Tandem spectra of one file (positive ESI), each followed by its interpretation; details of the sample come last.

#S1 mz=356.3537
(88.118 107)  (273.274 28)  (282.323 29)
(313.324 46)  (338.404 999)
Composition C22H46NO2+; not identified further. Some main peaks are unassigned, so the spectrum may be mixed. Eluted at 30.3 min.

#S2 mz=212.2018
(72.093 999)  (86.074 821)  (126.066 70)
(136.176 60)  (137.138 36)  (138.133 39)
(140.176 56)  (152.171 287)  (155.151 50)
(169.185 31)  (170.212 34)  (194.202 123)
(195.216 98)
Best ion formula, uncertain: C13H26NO+. Eluted at 30.7 min.

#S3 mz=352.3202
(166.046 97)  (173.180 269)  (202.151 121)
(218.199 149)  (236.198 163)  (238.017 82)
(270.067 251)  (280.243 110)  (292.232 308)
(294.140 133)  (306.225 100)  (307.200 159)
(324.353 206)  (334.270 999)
Best ion formula, uncertain: C20H43NNaO2+. Another ion of the same compound would help confirm this. Some main peaks are unassigned, so the spectrum may be mixed. Eluted at 30.7 min.

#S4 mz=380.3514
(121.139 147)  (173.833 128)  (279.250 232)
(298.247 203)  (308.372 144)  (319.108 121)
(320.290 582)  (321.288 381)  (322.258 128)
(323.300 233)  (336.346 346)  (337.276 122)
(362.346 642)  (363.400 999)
Best ion formula, uncertain: C22H47NNaO2+. Another ion of the same compound would help confirm this. Some main peaks are unassigned, so the spectrum may be mixed. Eluted at 30.6 min.

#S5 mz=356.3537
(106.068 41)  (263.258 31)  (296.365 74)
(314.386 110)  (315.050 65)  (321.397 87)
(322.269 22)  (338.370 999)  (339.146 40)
Composition C22H46NO2+; not identified further. Some main peaks are unassigned, so the spectrum may be mixed. Eluted at 30.6 min.

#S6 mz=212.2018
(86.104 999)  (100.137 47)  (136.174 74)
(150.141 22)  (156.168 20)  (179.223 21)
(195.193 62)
Best ion formula, uncertain: C13H26NO+. Some main peaks are unassigned, so the spectrum may be mixed. Eluted at 30.6 min.

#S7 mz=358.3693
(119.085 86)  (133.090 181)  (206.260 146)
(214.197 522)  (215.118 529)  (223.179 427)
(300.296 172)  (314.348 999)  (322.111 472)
Best ion formula, uncertain: C22H48NO2+. Some main peaks are unassigned, so the spectrum may be mixed. Eluted at 30.4 min.

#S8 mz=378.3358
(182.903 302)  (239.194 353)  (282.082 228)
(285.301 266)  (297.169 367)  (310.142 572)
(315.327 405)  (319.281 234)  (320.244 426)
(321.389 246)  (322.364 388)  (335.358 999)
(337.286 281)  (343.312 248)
Composition C22H45NNaO2+; not identified further. Another ion of the same compound would help confirm this. Some main peaks are unassigned, so the spectrum may be mixed. Eluted at 30.7 min.

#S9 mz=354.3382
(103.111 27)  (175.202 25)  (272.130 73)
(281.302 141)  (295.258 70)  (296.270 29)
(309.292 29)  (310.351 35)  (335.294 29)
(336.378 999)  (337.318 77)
Best ion formula, uncertain: C22H44NO2+. Some main peaks are unassigned, so the spectrum may be mixed. Eluted at 30.3 min.

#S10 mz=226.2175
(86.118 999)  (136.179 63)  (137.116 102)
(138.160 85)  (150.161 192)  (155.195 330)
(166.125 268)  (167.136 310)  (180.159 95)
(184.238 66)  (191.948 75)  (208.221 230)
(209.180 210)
Best ion formula, uncertain: C14H28NO+. This scan alone may not settle the call. Some main peaks are unassigned, so the spectrum may be mixed. Eluted at 30.6 min.

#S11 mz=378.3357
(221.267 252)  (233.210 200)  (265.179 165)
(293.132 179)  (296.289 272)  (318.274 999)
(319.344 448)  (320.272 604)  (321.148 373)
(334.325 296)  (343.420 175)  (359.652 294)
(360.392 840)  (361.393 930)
Best ion formula, uncertain: C22H45NNaO2+. Another ion of the same compound would help confirm this. Some main peaks are unassigned, so the spectrum may be mixed. Eluted at 30.2 min.

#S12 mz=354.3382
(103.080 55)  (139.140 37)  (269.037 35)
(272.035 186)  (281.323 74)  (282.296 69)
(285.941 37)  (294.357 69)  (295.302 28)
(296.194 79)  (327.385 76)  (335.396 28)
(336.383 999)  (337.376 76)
Best ion formula, uncertain: C22H44NO2+. Some main peaks are unassigned, so the spectrum may be mixed. Eluted at 30.7 min.

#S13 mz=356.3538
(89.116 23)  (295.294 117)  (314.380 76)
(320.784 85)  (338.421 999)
Composition C22H46NO2+; not identified further. Some main peaks are unassigned, so the spectrum may be mixed. Eluted at 30.4 min.

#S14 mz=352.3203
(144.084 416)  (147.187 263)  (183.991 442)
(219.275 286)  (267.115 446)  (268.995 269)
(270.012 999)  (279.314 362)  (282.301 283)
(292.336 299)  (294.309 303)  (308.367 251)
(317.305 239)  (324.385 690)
Best ion formula, uncertain: C20H43NNaO2+. Another ion of the same compound would help confirm this. Some main peaks are unassigned, so the spectrum may be mixed. Eluted at 30.5 min.

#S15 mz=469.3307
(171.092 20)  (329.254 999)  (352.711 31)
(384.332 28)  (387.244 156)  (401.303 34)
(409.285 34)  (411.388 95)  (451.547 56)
Best ion formula, uncertain: C28H46NaO4+. This scan alone may not settle the call. Some main peaks are unassigned, so the spectrum may be mixed. Eluted at 30.7 min.

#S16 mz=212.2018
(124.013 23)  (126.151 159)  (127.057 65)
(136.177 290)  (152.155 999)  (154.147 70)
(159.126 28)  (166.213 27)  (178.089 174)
Best ion formula, uncertain: C13H26NO+. Eluted at 30.3 min.

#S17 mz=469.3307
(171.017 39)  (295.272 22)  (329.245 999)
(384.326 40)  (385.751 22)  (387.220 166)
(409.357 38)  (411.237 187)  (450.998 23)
Best ion formula, uncertain: C28H46NaO4+. This scan alone may not settle the call. Eluted at 30.5 min.

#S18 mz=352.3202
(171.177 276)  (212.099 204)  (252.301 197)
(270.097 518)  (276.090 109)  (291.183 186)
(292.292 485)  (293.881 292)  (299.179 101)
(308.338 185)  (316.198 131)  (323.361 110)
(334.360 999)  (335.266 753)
Composition C20H43NNaO2+; not identified further. Another ion of the same compound would help confirm this. Some main peaks are unassigned, so the spectrum may be mixed. Eluted at 30.2 min.

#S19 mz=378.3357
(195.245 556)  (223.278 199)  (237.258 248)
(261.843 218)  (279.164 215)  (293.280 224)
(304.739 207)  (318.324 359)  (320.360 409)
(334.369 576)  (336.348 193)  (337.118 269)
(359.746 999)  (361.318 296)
Composition C22H45NNaO2+; not identified further. Another ion of the same compound would help confirm this. Some main peaks are unassigned, so the spectrum may be mixed. Eluted at 30.6 min.

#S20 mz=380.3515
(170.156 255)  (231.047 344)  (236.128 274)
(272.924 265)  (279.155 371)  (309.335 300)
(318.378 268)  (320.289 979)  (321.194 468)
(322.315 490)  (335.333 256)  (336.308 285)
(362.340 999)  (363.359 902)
Composition C22H47NNaO2+; not identified further. Another ion of the same compound would help confirm this. Eluted at 30.5 min.

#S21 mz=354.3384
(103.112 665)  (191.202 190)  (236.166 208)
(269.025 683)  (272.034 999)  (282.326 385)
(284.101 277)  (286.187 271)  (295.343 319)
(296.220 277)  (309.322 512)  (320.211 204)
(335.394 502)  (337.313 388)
Best ion formula, uncertain: C22H44NO2+. Some main peaks are unassigned, so the spectrum may be mixed. Eluted at 30.4 min.

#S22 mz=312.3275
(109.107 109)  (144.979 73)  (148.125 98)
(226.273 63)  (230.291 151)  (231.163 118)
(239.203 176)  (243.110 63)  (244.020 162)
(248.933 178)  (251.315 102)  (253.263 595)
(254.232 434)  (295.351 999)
Best ion formula, uncertain: C20H42NO+. This scan alone may not settle the call. Some main peaks are unassigned, so the spectrum may be mixed. Eluted at 30.7 min.

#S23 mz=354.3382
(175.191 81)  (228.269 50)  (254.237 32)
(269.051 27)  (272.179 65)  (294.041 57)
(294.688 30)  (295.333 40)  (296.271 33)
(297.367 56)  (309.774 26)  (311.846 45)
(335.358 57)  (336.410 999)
Best ion formula, uncertain: C22H44NO2+. Some main peaks are unassigned, so the spectrum may be mixed. Eluted at 30.6 min.

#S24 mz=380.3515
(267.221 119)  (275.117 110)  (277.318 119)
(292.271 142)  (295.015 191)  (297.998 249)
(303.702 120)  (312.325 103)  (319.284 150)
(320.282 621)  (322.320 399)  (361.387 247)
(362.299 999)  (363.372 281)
Composition C22H47NNaO2+; not identified further. Another ion of the same compound would help confirm this. Some main peaks are unassigned, so the spectrum may be mixed. Eluted at 30.2 min.

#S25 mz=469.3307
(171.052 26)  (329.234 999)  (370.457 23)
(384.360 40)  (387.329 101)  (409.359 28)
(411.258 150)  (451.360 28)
Best ion formula, uncertain: C28H46NaO4+. This scan alone may not settle the call. Some main peaks are unassigned, so the spectrum may be mixed. Eluted at 30.2 min.

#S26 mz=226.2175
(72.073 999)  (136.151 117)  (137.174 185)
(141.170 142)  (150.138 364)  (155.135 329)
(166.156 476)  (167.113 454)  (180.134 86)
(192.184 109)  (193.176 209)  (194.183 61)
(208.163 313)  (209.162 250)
Best ion formula, uncertain: C14H28NO+. This scan alone may not settle the call. Some main peaks are unassigned, so the spectrum may be mixed. Eluted at 30.3 min.

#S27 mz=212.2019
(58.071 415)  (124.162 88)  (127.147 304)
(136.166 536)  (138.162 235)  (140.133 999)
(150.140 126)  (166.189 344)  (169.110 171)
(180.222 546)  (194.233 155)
Best ion formula, uncertain: C13H26NO+. Some main peaks are unassigned, so the spectrum may be mixed. Eluted at 30.4 min.

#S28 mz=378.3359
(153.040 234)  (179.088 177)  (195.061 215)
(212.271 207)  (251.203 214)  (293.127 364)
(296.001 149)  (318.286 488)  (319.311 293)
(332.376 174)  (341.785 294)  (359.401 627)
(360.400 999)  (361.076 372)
Composition C22H45NNaO2+; not identified further. Another ion of the same compound would help confirm this. Some main peaks are unassigned, so the spectrum may be mixed. Eluted at 30.4 min.

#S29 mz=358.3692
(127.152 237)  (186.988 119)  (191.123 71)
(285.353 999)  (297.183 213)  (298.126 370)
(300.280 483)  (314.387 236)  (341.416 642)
Best ion formula, uncertain: C22H48NO2+. Eluted at 30.6 min.

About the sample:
Organism or sample type: Homo sapiens
MS platform: LTQ Orbitrap Velos
Material: cells
Time: 48 h
Strain: HEK293T
Treatment: viral protein NSP6 plasmid
Study: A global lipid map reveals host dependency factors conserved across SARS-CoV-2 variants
